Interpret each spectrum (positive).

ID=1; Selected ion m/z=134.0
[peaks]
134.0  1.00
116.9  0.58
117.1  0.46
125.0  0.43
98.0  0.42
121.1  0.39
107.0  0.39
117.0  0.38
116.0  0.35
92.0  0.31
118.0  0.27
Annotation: Likely inorganic or metal-containing ion. tR 174 s.

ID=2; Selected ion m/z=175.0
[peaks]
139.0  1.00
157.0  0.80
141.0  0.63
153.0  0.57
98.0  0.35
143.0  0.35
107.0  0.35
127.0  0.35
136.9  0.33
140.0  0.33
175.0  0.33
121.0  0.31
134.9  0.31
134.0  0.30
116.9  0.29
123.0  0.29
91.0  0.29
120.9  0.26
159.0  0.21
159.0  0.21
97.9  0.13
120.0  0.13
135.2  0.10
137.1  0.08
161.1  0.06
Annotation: Likely inorganic or metal-containing ion. tR 200 s.

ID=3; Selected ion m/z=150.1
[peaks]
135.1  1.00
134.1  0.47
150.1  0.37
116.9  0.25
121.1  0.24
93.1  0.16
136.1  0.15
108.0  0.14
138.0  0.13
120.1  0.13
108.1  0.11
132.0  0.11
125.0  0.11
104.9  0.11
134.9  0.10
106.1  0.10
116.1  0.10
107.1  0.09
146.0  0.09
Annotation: Ion formula probably C10H16N+. tR 201 s.

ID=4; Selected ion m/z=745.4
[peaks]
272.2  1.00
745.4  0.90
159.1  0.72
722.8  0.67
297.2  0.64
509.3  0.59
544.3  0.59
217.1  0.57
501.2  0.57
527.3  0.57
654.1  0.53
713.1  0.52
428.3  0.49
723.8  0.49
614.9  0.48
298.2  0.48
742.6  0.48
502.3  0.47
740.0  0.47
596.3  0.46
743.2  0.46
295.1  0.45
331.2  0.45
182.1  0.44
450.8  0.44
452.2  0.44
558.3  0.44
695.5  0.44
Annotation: Ion formula probably C36H57N8O9+. A better scan would help confirm this. tR 241 s.

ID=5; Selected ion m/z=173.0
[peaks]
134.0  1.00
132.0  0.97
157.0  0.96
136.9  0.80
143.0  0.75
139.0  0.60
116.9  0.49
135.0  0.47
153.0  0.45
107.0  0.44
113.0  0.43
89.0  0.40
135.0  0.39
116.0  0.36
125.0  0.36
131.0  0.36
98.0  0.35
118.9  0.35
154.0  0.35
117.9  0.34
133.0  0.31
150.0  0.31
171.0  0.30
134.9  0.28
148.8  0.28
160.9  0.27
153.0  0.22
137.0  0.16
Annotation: Likely inorganic or metal-containing ion. tR 241 s.

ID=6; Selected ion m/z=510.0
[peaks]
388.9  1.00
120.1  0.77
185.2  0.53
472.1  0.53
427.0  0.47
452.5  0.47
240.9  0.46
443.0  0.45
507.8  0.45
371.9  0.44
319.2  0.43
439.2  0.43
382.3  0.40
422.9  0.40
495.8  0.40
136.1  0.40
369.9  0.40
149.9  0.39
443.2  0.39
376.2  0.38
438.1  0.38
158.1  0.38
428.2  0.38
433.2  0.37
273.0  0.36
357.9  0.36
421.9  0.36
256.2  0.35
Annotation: Likely inorganic or metal-containing ion. tR 272 s.

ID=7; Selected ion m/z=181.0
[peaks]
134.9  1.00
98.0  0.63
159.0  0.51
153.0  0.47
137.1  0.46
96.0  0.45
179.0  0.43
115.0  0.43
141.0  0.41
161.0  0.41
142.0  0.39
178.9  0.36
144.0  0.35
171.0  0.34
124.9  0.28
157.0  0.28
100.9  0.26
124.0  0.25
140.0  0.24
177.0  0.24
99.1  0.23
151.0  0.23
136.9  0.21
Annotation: Likely inorganic or metal-containing ion. tR 290 s.

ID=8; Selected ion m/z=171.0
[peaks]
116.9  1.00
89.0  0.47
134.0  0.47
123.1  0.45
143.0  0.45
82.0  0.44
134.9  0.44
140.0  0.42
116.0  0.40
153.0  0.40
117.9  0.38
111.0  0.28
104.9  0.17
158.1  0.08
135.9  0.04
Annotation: Likely inorganic or metal-containing ion. tR 292 s.

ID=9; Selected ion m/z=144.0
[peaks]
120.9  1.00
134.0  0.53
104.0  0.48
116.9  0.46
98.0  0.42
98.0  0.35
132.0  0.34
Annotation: Likely inorganic or metal-containing ion. tR 295 s.

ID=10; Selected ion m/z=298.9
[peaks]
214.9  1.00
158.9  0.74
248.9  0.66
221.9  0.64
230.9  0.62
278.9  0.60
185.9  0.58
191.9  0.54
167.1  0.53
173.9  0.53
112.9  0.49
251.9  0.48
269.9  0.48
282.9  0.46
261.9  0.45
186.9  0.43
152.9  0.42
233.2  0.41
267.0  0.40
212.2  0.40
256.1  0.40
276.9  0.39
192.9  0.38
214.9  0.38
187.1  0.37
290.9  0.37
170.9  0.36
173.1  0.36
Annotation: Likely inorganic or metal-containing ion. tR 314 s.

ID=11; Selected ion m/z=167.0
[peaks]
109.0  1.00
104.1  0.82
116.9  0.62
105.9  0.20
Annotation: Likely inorganic or metal-containing ion. tR 319 s.

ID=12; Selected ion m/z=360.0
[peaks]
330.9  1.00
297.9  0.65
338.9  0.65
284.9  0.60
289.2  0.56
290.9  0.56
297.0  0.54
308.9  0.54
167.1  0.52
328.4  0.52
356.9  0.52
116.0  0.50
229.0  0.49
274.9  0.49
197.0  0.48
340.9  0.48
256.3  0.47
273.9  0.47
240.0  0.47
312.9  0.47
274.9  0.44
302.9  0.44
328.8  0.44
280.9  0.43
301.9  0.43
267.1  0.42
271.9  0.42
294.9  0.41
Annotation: Likely inorganic or metal-containing ion. tR 321 s.

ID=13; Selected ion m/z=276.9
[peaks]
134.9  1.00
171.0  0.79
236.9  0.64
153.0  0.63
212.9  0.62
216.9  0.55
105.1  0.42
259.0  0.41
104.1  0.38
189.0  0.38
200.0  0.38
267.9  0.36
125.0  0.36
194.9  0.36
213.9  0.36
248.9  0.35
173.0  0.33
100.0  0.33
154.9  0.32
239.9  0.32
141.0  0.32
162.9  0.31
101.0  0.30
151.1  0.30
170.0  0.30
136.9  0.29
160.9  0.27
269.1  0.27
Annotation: Likely inorganic or metal-containing ion. tR 370 s.

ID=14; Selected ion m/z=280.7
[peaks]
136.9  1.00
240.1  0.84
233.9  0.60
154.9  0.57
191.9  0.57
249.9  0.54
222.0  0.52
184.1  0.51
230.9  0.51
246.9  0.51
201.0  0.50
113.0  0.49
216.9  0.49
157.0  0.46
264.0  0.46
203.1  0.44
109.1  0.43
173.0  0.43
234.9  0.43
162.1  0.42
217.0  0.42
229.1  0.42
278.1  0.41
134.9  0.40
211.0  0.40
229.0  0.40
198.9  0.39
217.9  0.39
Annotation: Likely inorganic or metal-containing ion. tR 383 s.

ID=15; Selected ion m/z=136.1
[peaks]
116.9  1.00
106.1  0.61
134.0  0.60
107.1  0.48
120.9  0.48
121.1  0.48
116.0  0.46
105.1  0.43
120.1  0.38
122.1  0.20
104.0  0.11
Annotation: Ion formula probably C9H14N+. A better scan would help confirm this. tR 386 s.

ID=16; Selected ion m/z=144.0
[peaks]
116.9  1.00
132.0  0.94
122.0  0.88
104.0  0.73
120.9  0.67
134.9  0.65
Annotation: Likely inorganic or metal-containing ion. tR 395 s.

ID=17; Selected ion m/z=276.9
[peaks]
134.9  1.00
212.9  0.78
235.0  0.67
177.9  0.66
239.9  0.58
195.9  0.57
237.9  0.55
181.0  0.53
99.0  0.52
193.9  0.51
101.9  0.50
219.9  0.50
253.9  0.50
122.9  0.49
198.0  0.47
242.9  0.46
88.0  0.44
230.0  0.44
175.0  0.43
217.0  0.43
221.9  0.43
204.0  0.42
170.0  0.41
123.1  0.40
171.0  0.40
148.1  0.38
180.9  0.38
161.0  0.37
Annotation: Likely inorganic or metal-containing ion. tR 398 s.

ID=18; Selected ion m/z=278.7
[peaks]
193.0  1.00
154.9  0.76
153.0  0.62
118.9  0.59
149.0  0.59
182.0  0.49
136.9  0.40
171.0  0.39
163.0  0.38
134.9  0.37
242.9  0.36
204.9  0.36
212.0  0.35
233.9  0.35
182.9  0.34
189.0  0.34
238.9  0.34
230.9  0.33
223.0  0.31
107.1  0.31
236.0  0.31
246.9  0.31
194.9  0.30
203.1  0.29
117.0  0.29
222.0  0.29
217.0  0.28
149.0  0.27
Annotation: Likely inorganic or metal-containing ion. tR 406 s.

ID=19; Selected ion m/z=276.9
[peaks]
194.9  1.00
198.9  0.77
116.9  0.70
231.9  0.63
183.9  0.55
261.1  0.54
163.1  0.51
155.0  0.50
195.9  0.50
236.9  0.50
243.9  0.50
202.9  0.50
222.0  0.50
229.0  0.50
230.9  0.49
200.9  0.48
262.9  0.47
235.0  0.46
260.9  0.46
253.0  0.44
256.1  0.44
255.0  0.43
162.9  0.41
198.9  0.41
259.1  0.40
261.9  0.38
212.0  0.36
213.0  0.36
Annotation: Likely inorganic or metal-containing ion. tR 410 s.

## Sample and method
Organism or sample type: Homo sapiens
Instrument: maXis
Clinical group: cystic fibrosis
Method: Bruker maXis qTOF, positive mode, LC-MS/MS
Material: sputum
Extract: ethyl acetate then methanol
Study: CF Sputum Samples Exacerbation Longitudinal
